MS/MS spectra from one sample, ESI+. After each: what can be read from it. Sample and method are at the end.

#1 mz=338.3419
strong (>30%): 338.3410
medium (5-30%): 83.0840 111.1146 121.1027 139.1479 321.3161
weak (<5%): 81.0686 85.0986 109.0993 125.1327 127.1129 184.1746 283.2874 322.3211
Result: Tentatively the lipid FA 22:1 amide (C22H43NO, [M+H]+). Observed at 501 s.

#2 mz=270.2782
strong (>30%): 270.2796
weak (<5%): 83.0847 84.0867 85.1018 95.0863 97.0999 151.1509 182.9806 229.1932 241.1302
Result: Ion formula C17H36NO+; adduct and structure open. A better scan would help confirm this. Observed at 489 s.

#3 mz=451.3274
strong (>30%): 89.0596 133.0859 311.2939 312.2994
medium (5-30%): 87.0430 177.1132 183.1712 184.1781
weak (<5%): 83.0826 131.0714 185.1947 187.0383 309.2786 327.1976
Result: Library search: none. Candidate ion formulas, none certain: C23H47O8+ 0.38. Low-mass fragments fit 133.0859 C6H13O3+, 89.0596 C4H9O2+, 87.0430 C4H7O2+. Observed at 478 s.

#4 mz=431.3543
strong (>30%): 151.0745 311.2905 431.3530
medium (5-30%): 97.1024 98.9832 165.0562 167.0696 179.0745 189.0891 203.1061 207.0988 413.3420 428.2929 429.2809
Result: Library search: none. Formula: undetermined. Mass differences fit H2O to 413.3420. Observed at 494 s.

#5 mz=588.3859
strong (>30%): 227.1997 [C14H27O2+] 588.3878 [C34H54NO7+ precursor]
medium (5-30%): 117.0926 199.1681 [C12H23O2+] 585.4097 585.9076 586.4062
weak (<5%): 115.1104 183.1675 228.2078 233.1651 255.2226 334.2484 444.3984
Result: Best ion formula, uncertain: C34H54NO7+. A better scan would help confirm this. (p = 0.69). Observed at 516 s.
Ranked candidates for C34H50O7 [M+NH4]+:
  22% carbenoxolone, CC1(C(=O)O)CCC2(C)CCC3(C)C(=CC(=O)C4C5(C)CCC(OC(=O)CCC(=O)O)C(C)(C)C5CCC43C)C2C1
  78% none of these

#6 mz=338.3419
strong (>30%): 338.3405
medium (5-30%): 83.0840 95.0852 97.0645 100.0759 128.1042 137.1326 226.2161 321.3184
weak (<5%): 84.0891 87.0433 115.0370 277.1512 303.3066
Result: Ion formula C22H44NO+; adduct and structure open. Observed at 500 s.

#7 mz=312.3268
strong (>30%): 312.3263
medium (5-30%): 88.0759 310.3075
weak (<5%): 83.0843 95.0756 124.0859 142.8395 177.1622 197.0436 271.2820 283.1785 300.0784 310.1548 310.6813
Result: Best ion formula, uncertain: C20H42NO+. A better scan would help confirm this. Observed at 485 s.

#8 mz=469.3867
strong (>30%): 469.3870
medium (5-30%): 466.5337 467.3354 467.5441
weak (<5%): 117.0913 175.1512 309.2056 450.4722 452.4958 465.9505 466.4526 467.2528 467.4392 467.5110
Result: Best ion formula, uncertain: C26H54NaO5+. Another ion of the same compound would help confirm this. Observed at 512 s.

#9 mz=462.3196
strong (>30%): 311.2945 [C20H39O2+] 312.2968
medium (5-30%): 84.0908 85.1037 109.0998 133.0847 151.1546 169.1983 221.1371 223.1548 [C10H23O5+] 239.1540 240.1535 311.2240 [C21H29NO+•] 383.3227
Result: Best ion formula, uncertain: C27H44NO5+. A better scan would help confirm this. (p = 0.81). Observed at 478 s.
Ranked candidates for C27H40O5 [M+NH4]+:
  7% Nummularogenin, CC1CCC2(OC1)OC1CC3C4CCC5CC(O)C(=O)CC5(C)C4CC(=O)C3(C)C1C2C
  6% CC1CCC2(OC1)OC1CC3C4CCC5CC(O)CCC5(C)C4C(=O)C(=O)C3(C)C1C2C
  5% Kammogenin, CC1CCC2(OC1)OC1CC3C4CC=C5CC(O)C(O)CC5(C)C4CC(=O)C3(C)C1C2C
  3% CC1COC2(OC3CC4C5CCC6CC(O)CCC6(C)C5CC(=O)C4(C)C3C2C)C(=O)C1
  79% none of these

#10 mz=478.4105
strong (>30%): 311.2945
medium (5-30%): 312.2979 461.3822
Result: Ion formula C26H56NO6+; adduct and structure open. Much of the strong signal is not assigned to this ion. Observed at 491 s.

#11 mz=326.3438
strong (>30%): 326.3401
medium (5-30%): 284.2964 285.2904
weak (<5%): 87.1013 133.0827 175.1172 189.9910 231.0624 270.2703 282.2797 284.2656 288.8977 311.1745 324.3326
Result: Best ion formula, uncertain: C21H44NO+. A better scan would help confirm this. Observed at 508 s.

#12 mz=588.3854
strong (>30%): 227.1998 [C14H27O2+] 588.3851 [C34H54NO7+ precursor]
medium (5-30%): 117.0918 [C6H13O2+] 228.2000 585.4313 585.9051 586.4135
weak (<5%): 166.0906 171.1283 183.1715 233.1736 310.3171 359.2802 [C20H39O5+] 558.0238
Result: Best ion formula, uncertain: C34H54NO7+. A better scan would help confirm this. (p = 0.73). Observed at 515 s.
Ranked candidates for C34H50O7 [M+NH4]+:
  22% carbenoxolone, CC1(C(=O)O)CCC2(C)CCC3(C)C(=CC(=O)C4C5(C)CCC(OC(=O)CCC(=O)O)C(C)(C)C5CCC43C)C2C1
  78% none of these

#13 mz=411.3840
strong (>30%): 109.1001 [C8H13+]
medium (5-30%): 81.0677 95.0824 110.1008 127.1123 [C8H15O+] 137.1320 [C10H17+] 149.1341 267.2682 [C18H35O+] 301.1819 349.2296 393.3644 409.2604
weak (<5%): 368.3569 403.1843
Result: Best ion formula, uncertain: C26H51O3+. A better scan would help confirm this. (p = 0.84). Observed at 502 s.

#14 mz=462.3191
strong (>30%): 311.2954 [C20H39O2+]
medium (5-30%): 85.0983 89.0599 95.0852 [C7H11+] 97.1012 [C7H13+] 109.0950 133.0859 166.0877 177.1130 188.0961 283.0285 297.2713 312.2969 313.3031
Result: Best ion formula, uncertain: C27H44NO5+. A better scan would help confirm this. (p = 0.81). Observed at 476 s.
Ranked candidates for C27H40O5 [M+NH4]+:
  7% Nummularogenin, CC1CCC2(OC1)OC1CC3C4CCC5CC(O)C(=O)CC5(C)C4CC(=O)C3(C)C1C2C
  6% CC1CCC2(OC1)OC1CC3C4CCC5CC(O)CCC5(C)C4C(=O)C(=O)C3(C)C1C2C
  5% Kammogenin, CC1CCC2(OC1)OC1CC3C4CC=C5CC(O)C(O)CC5(C)C4CC(=O)C3(C)C1C2C
  3% CC1COC2(OC3CC4C5CCC6CC(O)CCC6(C)C5CC(=O)C4(C)C3C2C)C(=O)C1
  79% none of these

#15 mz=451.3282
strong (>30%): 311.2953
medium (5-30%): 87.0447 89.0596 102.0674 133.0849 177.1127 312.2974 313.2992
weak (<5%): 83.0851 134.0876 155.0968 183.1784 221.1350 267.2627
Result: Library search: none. Candidate ion formulas, none certain: C23H47O8+ 0.34. Low-mass fragments fit 89.0596 C4H9O2+, 87.0447 C4H7O2+. Observed at 476 s.

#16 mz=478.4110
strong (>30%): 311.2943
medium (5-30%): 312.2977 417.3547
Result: Ion formula C26H56NO6+; adduct and structure open. Much of the strong signal is not assigned to this ion. Observed at 492 s.

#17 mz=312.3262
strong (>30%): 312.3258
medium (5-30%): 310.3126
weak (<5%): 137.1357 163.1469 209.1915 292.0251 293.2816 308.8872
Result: Best ion formula, uncertain: C20H42NO+. A better scan would help confirm this. Observed at 498 s.

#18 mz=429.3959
strong (>30%): 109.1009 [C8H13+]
medium (5-30%): 110.1038 127.1114 [C8H15O+] 151.0755 165.0870 167.0715 267.2654 393.3827 411.3844 [C26H51O3+ (loss of H2O)] 427.2986
weak (<5%): 81.0706 192.0743 394.3898 413.3419
Result: Ion formula C26H53O4+; adduct and structure open. A better scan would help confirm this. (p = 0.91). Observed at 503 s.

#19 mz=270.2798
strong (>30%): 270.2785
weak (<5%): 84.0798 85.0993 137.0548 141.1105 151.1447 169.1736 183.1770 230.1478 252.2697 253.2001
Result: Best ion formula, uncertain: C17H36NO+. Observed at 493 s.

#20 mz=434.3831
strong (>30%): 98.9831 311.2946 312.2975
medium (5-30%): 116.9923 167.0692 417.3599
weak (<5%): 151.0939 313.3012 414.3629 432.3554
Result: Ion formula C24H52NO5+; adduct and structure open. Much of the strong signal is not assigned to this ion. Observed at 492 s.

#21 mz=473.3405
strong (>30%): 311.2938 [C20H39O2+]
medium (5-30%): 89.0597 133.0845 177.1127 221.1388 312.2972 471.3240
weak (<5%): 87.0435 134.0853 155.0978
Result: [M+Na]+ of C31H46O2; a weak lead is Phylloquinone, CC(=CCC1=C(C)C(=O)c2ccccc2C1=O)CCCC(C)CCCC(C)CCCC(C)C or something close to it. A better scan would help confirm this. (p = 0.52). Observed at 475 s.
Ranked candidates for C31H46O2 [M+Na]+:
  52% Phylloquinone, CC(=CCC1=C(C)C(=O)c2ccccc2C1=O)CCCC(C)CCCC(C)CCCC(C)C
  4% Cc1c2c(c3ccccc3c1O)OC(C)(CCCC(C)CCCC(C)CCCC(C)C)C=C2
  44% none of these

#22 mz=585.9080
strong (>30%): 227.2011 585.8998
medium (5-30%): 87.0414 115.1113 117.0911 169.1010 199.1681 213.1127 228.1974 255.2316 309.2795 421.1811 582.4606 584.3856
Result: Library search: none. Formula: undetermined. Low-mass fragments fit 169.1010 C13H13+, 117.0911 C6H13O2+. Observed at 516 s.

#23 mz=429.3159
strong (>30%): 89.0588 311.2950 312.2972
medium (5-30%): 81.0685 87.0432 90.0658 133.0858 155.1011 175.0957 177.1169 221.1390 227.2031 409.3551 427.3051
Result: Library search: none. Formula: undetermined. Low-mass fragments fit 133.0858 C6H13O3+, 89.0588 C4H9O2+, 87.0432 C4H7O2+. Observed at 478 s.

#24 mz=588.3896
strong (>30%): 227.2011 [C14H27O2+] 588.3856 [C34H54NO7+ precursor]
medium (5-30%): 117.0918 199.1722 228.2054 229.2103 311.2894 339.3304 585.3858 585.4274 586.4280
weak (<5%): 85.1020 159.1404 191.8035
Result: Best ion formula, uncertain: C34H54NO7+. A better scan would help confirm this. (p = 0.84). Observed at 514 s.
Ranked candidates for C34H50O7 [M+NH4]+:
  25% carbenoxolone, CC1(C(=O)O)CCC2(C)CCC3(C)C(=CC(=O)C4C5(C)CCC(OC(=O)CCC(=O)O)C(C)(C)C5CCC43C)C2C1
  75% none of these

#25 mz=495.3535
strong (>30%): 311.2940 [C20H39O2+]
medium (5-30%): 89.0593 133.0853 177.1106 221.1397 312.2971
weak (<5%): 87.0450 155.0994
Result: Best ion formula, uncertain: C24H52N2O6P+. A better scan would help confirm this. (p = 0.74). Observed at 473 s.

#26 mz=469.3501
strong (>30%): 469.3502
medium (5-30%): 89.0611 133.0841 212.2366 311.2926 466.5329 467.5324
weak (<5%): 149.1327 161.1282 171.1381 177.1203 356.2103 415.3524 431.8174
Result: Best ion formula, uncertain: C27H49O6+. A better scan would help confirm this. Observed at 474 s.

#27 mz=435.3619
strong (>30%): 98.9835 [H4O4P+]
medium (5-30%): 80.9697 89.0621 116.9948 167.0611 178.9978 267.1814 432.3734 433.2791
weak (<5%): 85.0640 [C5H9O+] 146.9091 217.9787 298.2099 351.1832
Result: Best ion formula, uncertain: C24H52O4P+. (p = 0.62). Observed at 498 s.
Ranked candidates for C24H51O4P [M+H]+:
  26% Tris(2-ethylhexyl)phosphate, CCCCC(CC)COP(=O)(OCC(CC)CCCC)OCC(CC)CCCC
  74% none of these

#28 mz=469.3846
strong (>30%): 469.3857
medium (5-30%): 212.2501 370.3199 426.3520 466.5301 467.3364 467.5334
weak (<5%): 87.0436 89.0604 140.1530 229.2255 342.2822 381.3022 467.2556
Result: Best ion formula, uncertain: C26H54NaO5+. Another ion of the same compound would help confirm this. Observed at 514 s.

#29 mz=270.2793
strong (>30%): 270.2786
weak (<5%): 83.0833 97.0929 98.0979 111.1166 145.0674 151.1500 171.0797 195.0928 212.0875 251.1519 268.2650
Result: Best ion formula, uncertain: C17H36NO+. Observed at 493 s.

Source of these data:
Organism or sample type: Homo sapiens
Instrument: maXis impact HD
Study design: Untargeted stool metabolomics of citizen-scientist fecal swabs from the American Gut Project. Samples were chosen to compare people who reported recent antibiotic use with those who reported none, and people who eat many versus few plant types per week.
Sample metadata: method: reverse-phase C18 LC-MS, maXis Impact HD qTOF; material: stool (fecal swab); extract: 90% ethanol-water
Data set: American Gut Phase 1 - Metabolomics
Tags: human, stool, fecal, metabolome
